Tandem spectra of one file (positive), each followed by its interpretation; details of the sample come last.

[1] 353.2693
++++ >50%: 81.0702 [C6H9+], 93.0700 [C7H9+], 95.0856 [C7H11+], 107.0856 [C8H11+], 109.1013 [C8H13+], 121.1012 [C9H13+], 149.1326 [C11H17+], 261.2216 [C18H29O+ loss of C3H8O3]. +++ 15-50%: 79.0545 [C6H7+], 119.0857 [C9H11+], 123.1169 [C9H15+], 131.0858 [C10H11+], 135.1170 [C10H15+], 145.1014 [C11H13+], 159.1169 [C12H15+], 163.1482 [C12H19+], 173.1327 [C13H17+], 243.2111 [C18H27+].
Annotation?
Ion C21H37O4+, likely [M+H-H2O]+ of C21H38O5; structure open. (p = 0.72). Eluted at 329 s.

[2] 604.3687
++++ >50%: 97.1014 [C7H13+], 109.1013 [C8H13+], 125.0964 [C8H13O+], 189.1123 [C9H17O4+], 227.1283 [C12H19O4+]. +++ 15-50%: 81.0703 [C6H9+], 83.0857 [C6H11+], 93.0701 [C7H9+], 95.0856 [C7H11+], 97.0649 [C6H9O+], 99.0443 [C5H7O2+], 107.0857 [C8H11+], 123.0809, 153.0911 [C9H13O2+], 381.2281 [C21H33O6+], 397.2216 [C21H33O7+], 399.2399, 569.3330 [C30H49O10+ loss of H2O + NH3].
Annotation?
Ion formula probably C30H54NO11+. Eluted at 329 s.

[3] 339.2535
++++ >50%: 95.0857 [C7H11+], 109.1013 [C8H13+], 293.2115 [C18H29O3+ loss of C2H6O], 321.2428 [C20H33O3+ loss of H2O]. +++ 15-50%: 81.0702 [C6H9+], 83.0858 [C6H11+], 93.0700 [C7H9+], 99.0805 [C6H11O+], 107.0856 [C8H11+], 111.0806 [C7H11O+], 119.0858 [C9H11+], 121.1013 [C9H13+], 133.1014 [C10H13+], 139.1119 [C9H15O+], 151.1120 [C10H15O+], 163.1119 [C11H15O+], 275.2009 [C18H27O2+ loss of C2H8O2], 339.2522 [precursor].
What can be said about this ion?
A weak lead: FA 18:3;O2 ethyl ester, C20H34O4, [M+H]+. (p = 0.51). Eluted at 329 s.

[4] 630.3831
++++ >50%: 227.1282 [C12H19O4+]. +++ 15-50%: 79.0543 [C6H7+], 81.0702 [C6H9+], 95.0857 [C7H11+], 97.1014 [C7H13+], 99.0442 [C5H7O2+], 107.0857 [C8H11+], 109.1014 [C8H13+], 123.0806, 125.0963 [C8H13O+], 135.1171 [C10H15+], 163.1121 [C11H15O+], 189.1125 [C9H17O4+], 369.2281 [C20H33O6+], 387.2386 [C20H35O7+], 425.2506, 453.2479 [C24H37O8+], 595.3480 [C32H51O10+ loss of H2O + NH3].
Identity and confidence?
Ion C32H56NO11+, likely [M+NH4]+ of C32H52O11; structure open. (p = 0.75). Eluted at 330 s.

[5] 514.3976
++++ >50%: 89.0599 [C4H9O2+]. +++ 15-50%: 85.1014 [C6H13+], 133.0861 [C6H13O3+]. ++ 4-15%: 87.0442 [C4H7O2+], 117.0911 [C6H13O2+], 177.1125 [C8H17O4+], 215.2010 [C13H27O2+], 497.3690 [C25H53O9+ loss of NH3].
Best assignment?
Tentatively CCCCCCCCCOCCOCCOCCOCCOCCOCCOCCOCCO (C25H52O9, [M+NH4]+). Class: Organooxygen compounds. (p = 0.65). Eluted at 332 s.
Ranked candidates for C25H52O9 [M+NH4]+: CCCCCCCCCOCCOCCOCCOCCOCCOCCOCCOCCO 65%; none of these 35%

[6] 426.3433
++++ >50%: 89.0599 [C4H9O2+]. +++ 15-50%: 85.1014 [C6H13+], 133.0861 [C6H13O3+], 409.3164 [C21H45O7+ loss of NH3]. ++ 4-15%: 177.1125 [C8H17O4+], 215.2009 [C13H27O2+], 283.1754 [C12H27O7+].
What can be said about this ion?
Tentatively CCCCCCCCCOCCOCCOCCOCCOCCOCCO (C21H44O7, [M+NH4]+). Class: Organooxygen compounds. (p = 0.66). Eluted at 332 s.
Ranked candidates for C21H44O7 [M+NH4]+: CCCCCCCCCOCCOCCOCCOCCOCCOCCO 66%; none of these 34%

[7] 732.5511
++++ >50%: 117.0912 [C6H13O2+]. +++ 15-50%: 115.0755 [C6H11O2+], 175.1334 [C9H19O3+]. ++ 4-15%: 81.0702 [C6H9+], 83.0857 [C6H11+], 95.0856 [C7H11+], 97.0649 [C6H9O+], 97.1013 [C7H13+], 99.0805 [C6H11O+], 101.0961 [C6H13O+], 107.0859 [C8H11+], 109.1011 [C8H13+], 111.0806 [C7H11O+], 121.1016 [C9H13+], 123.0805, 125.0965 [C8H13O+], 227.1282 [C12H19O4+], 233.1749 [C12H25O4+].
What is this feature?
Ion formula probably C36H78NO13+. A better scan would help confirm this. (p = 0.53). Eluted at 332 s.
Ranked candidates for C36H74O13 [M+NH4]+: PPG (12), CC(O)COC(C)COC(C)COC(C)COC(C)COC(C)COC(C)COC(C)COC(C)COC(C)COC(C)COC(C)CO 31%; none of these 69%

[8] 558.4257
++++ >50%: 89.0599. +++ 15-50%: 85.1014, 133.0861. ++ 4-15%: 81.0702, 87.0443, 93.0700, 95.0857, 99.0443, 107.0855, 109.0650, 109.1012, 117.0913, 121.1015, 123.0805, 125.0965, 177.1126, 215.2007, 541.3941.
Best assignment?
Small ions: 133.0861 C6H13O3+, 125.0965 C8H13O+, 117.0913 C6H13O2+, 109.1012 C8H13+, 107.0855 C8H11+, 95.0857 C7H11+, 93.0700 C7H9+, 89.0599 C4H9O2+, 87.0443 C4H7O2+, 85.1014 C6H13+. Commonly read as 133.0861 (polyethylene glycol unit), 89.0599 (polyethylene glycol unit), though other structures fit. Formula: undetermined. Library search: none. Eluted at 333 s.

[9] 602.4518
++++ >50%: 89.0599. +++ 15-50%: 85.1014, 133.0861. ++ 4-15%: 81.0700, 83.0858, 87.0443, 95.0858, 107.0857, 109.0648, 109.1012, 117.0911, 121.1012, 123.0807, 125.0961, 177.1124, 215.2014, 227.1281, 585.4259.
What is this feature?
Small ions: 133.0861 C6H13O3+, 125.0961 C8H13O+, 117.0911 C6H13O2+, 109.1012 C8H13+, 109.0648 C7H9O+, 107.0857 C8H11+, 95.0858 C7H11+, 89.0599 C4H9O2+, 87.0443 C4H7O2+, 85.1014 C6H13+, 81.0700 C6H9+. Commonly read as 133.0861 (polyethylene glycol unit), 89.0599 (polyethylene glycol unit), though other structures fit. Formula: undetermined. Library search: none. Eluted at 333 s.

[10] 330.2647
++++ >50%: 269.2673. +++ 15-50%: 81.0702 [C6H9+], 95.0856 [C7H11+], 277.2164 [C18H29O2+ loss of 2 H2O + NH3]. ++ 4-15%: 79.0544 [C6H7+], 83.0857 [C6H11+], 93.0701 [C7H9+], 97.0652 [C6H9O+], 97.1015 [C7H13+], 107.0854 [C8H11+], 109.1013 [C8H13+], 119.0855 [C9H11+], 121.1012 [C9H13+], 125.0964 [C8H13O+], 134.1051, 185.1331, 202.1656, 268.2639 [C17H34NO+ loss of CH2O3].
What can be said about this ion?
Ion C18H36NO4+, likely [M+NH4]+ of C18H32O4; structure open. (p = 0.93). Eluted at 334 s.

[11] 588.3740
++++ >50%: 107.0857 [C8H11+], 125.0963 [C8H13O+], 199.1694 [C12H23O2+], 200.1728. +++ 15-50%: 79.0546 [C6H7+], 81.0701 [C6H9+], 83.0495 [C5H7O+], 89.0597 [C4H9O2+], 93.0701 [C7H9+], 95.0493 [C6H7O+], 95.0856 [C7H11+], 97.0650 [C6H9O+], 97.1014 [C7H13+], 99.0441 [C5H7O2+], 109.0652 [C7H9O+], 109.1012 [C8H13+], 123.0807, 201.1761.
What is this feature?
Ion formula probably C30H54NO10+. A better scan would help confirm this. (p = 0.75). Eluted at 334 s.

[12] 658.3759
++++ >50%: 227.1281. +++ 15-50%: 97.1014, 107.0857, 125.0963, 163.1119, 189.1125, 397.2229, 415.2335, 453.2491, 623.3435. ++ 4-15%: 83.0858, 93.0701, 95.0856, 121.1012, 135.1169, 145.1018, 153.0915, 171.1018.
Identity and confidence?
Small ions: 171.1018 C9H15O3+, 163.1119 C11H15O+, 153.0915 C9H13O2+, 145.1018 C11H13+, 135.1169 C10H15+, 125.0963 C8H13O+, 121.1012 C9H13+, 107.0857 C8H11+, 97.1014 C7H13+, 95.0856 C7H11+, 93.0701 C7H9+, 83.0858 C6H11+. Formula: undetermined. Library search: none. Eluted at 334 s.

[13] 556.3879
++++ >50%: 81.0702 [C6H9+], 93.0701 [C7H9+], 95.0856 [C7H11+], 105.0700 [C8H9+], 107.0857 [C8H11+], 109.0649 [C7H9O+], 109.1014 [C8H13+], 123.0807, 125.0962 [C8H13O+], 133.1017 [C10H13+]. +++ 15-50%: 95.0494 [C6H7O+], 119.0857 [C9H11+], 121.1014 [C9H13+], 135.1169 [C10H15+], 143.1070 [C8H15O2+], 147.1173 [C11H15+], 151.1117 [C10H15O+], 153.0913 [C9H13O2+].
Which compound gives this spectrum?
Ion formula probably C30H54NO8+. This ion alone may not settle the call. (p = 0.63). Eluted at 335 s.

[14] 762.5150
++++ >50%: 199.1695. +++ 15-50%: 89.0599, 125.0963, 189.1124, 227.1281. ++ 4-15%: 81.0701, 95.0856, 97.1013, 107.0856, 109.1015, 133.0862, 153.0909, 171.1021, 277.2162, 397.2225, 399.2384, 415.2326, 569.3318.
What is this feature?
Small ions: 171.1021 C9H15O3+, 133.0862 C6H13O3+, 125.0963 C8H13O+, 109.1015 C8H13+, 97.1013 C7H13+, 89.0599 C4H9O2+, 81.0701 C6H9+. Commonly read as 89.0599 (polyethylene glycol unit), though other structures fit. Formula: undetermined. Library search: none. Eluted at 335 s.

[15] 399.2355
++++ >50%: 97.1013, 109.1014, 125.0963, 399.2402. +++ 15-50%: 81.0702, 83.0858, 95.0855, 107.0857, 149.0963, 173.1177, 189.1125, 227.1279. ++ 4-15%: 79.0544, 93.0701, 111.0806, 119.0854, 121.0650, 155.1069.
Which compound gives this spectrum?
Small ions: 173.1177 C9H17O3+, 155.1069 C9H15O2+, 149.0963 C10H13O+, 125.0963 C8H13O+, 121.0650 C8H9O+, 119.0854 C9H11+, 111.0806 C7H11O+, 109.1014 C8H13+, 107.0857 C8H11+, 97.1013 C7H13+, 95.0855 C7H11+, 93.0701 C7H9+, 83.0858 C6H11+, 81.0702 C6H9+, 79.0544 C6H7+. Tentative formulas, best first: C19H36NaO7+ (score 0.11, explains 100%). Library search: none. Eluted at 335 s.

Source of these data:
Species named by the depositors: Homo sapiens
Acquired on: Q Exactive
This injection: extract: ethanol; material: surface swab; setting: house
Data set: Homechem LCMS data
Keywords: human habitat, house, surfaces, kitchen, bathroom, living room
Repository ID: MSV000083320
